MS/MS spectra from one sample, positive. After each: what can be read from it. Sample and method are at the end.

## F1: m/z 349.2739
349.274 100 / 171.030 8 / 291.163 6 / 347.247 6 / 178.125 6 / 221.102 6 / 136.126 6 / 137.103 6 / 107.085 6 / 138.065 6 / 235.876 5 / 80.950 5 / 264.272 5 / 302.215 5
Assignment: Tentative composition C22H37O3+. This scan alone may not settle the call. Eluted at 7.6 min.

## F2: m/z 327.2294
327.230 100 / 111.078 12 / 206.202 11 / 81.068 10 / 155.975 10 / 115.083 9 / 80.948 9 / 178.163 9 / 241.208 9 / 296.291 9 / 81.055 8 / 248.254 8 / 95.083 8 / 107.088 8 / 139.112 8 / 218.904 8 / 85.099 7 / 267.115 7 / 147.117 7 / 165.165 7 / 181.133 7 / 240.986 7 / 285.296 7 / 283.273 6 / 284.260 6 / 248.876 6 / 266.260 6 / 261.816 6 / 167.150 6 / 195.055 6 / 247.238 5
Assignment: Tentative composition C20H32NaO2+. Another ion of the same compound would help confirm this. Eluted at 7.6 min.

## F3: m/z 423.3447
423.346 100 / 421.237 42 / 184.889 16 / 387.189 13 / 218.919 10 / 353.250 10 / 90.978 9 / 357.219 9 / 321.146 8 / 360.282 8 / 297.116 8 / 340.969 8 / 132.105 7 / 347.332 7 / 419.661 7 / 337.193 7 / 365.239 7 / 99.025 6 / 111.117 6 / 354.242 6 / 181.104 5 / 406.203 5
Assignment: Tentative composition C24H48NaO4+. Another ion of the same compound would help confirm this. Eluted at 7.7 min.

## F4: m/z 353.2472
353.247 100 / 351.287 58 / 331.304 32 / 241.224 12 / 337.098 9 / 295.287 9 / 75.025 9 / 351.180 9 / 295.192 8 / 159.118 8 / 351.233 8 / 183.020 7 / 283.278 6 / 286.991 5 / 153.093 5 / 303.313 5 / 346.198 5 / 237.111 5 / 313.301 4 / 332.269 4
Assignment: Ion formula C22H34NaO2+; adduct and structure open. Another ion of the same compound would help confirm this. Eluted at 7.4 min.

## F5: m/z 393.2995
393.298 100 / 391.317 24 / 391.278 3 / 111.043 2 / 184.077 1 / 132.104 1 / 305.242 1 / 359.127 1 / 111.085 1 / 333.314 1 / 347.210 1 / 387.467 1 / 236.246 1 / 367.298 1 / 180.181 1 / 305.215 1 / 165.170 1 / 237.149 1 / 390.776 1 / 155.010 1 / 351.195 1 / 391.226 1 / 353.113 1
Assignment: Tentative composition C24H41O4+. This scan alone may not settle the call. Eluted at 7.7 min.

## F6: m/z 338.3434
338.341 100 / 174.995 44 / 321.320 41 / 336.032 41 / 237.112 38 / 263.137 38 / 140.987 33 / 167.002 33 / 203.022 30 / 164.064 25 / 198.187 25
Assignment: Tentative composition C22H44NO+. This scan alone may not settle the call. Eluted at 7.6 min.

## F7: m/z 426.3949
408.387 100 [C26H50NO2+ loss of H2O] / 426.397 76 [C26H52NO3+ precursor] / 409.385 40 / 184.133 35 [C10H18NO2+] / 242.287 29 [C16H36N+] / 166.123 21 [C10H16NO+] / 138.125 20 / 409.356 18 / 240.268 15 [C16H34N+] / 410.404 12 / 409.288 11 / 397.731 10 / 84.079 9 / 384.742 9 / 378.993 8 / 116.036 8 [C4H6NO3+] / 164.116 8 / 393.197 8 / 243.291 7 / 81.071 7 [C6H9+] / 252.873 7 / 285.117 7 / 386.230 7 / 424.342 7 / 93.072 7 / 149.134 7 [C11H17+] / 234.834 7 / 151.148 6 [C11H19+] / 165.089 6 / 250.047 6 / 275.162 6 / 85.031 6 / 139.963 6 / 278.829 6 / 424.451 6 / 293.034 5
Assignment: Tentative composition C26H52NO3+. (p = 0.79). Eluted at 7.7 min.

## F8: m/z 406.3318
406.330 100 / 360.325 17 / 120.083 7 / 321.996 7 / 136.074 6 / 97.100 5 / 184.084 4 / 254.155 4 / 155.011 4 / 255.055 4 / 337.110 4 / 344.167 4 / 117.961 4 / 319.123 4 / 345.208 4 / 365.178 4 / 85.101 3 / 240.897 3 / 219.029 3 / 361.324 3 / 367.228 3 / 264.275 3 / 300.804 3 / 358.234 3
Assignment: Tentative composition C25H44NO3+. Eluted at 7.6 min.

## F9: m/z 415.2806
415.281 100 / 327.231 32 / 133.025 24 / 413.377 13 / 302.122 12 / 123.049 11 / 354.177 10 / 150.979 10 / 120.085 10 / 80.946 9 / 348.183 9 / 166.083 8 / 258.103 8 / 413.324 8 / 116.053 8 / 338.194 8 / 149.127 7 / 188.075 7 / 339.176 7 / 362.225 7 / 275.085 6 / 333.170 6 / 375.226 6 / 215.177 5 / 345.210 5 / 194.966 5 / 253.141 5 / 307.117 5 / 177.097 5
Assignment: Tentative composition C24H40NaO4+. This scan alone may not settle the call. Eluted at 7.7 min.

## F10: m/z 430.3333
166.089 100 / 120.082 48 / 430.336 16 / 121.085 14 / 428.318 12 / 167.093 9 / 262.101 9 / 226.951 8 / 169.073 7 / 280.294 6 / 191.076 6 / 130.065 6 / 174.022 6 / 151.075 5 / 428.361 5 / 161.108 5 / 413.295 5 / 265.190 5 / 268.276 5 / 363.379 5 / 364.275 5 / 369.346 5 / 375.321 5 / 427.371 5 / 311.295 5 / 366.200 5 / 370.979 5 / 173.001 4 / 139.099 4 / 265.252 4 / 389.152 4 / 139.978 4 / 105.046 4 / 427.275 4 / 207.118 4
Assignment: Ion formula C27H44NO3+; adduct and structure open. Eluted at 7.5 min.

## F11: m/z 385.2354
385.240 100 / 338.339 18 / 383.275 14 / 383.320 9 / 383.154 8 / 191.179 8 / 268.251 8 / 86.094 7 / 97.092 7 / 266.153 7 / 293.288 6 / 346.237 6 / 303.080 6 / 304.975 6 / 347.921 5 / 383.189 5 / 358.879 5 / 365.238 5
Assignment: Ion formula C22H34NaO4+; adduct and structure open. Another ion of the same compound would help confirm this. Eluted at 7.8 min.

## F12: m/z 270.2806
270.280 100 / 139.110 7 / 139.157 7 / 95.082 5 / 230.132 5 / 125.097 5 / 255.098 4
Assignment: Tentative composition C17H36NO+. This scan alone may not settle the call. Eluted at 7.5 min.

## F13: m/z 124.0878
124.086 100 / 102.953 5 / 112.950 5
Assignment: Ion formula C6H10N3+; adduct and structure open. This scan alone may not settle the call. Eluted at 7.7 min.

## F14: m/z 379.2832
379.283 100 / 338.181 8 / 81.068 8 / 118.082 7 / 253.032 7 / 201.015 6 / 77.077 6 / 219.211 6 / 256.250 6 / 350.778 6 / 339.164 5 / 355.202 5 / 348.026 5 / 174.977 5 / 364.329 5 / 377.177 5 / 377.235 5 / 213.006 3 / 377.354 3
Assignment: Tentative composition C21H40NaO4+. This scan alone may not settle the call. Eluted at 7.4 min.

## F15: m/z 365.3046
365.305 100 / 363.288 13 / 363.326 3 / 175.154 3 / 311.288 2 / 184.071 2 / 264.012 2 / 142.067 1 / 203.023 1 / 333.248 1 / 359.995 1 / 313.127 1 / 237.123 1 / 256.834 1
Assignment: Tentative composition C23H41O3+. This scan alone may not settle the call. Eluted at 7.5 min.

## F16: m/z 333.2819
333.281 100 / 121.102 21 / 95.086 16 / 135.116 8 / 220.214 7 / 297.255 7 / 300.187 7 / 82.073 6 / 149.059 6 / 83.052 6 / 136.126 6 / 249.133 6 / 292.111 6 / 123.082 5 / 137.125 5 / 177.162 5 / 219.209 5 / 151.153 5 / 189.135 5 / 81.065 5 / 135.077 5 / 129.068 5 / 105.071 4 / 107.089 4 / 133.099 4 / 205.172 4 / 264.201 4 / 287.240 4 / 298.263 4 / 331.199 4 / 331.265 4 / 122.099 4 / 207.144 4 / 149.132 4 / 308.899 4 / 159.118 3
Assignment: Tentative composition C22H37O2+. Eluted at 7.5 min.

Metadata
Organism: Homo sapiens
Acquired on: impact
Preparation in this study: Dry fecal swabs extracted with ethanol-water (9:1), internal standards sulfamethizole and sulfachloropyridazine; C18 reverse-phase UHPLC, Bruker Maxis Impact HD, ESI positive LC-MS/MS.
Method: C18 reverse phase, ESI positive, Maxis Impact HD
Time: day 2
Extract: ethanol-water (9:1)
Material: feces
Clinical group: healthy
Study: Malawi Legume Study
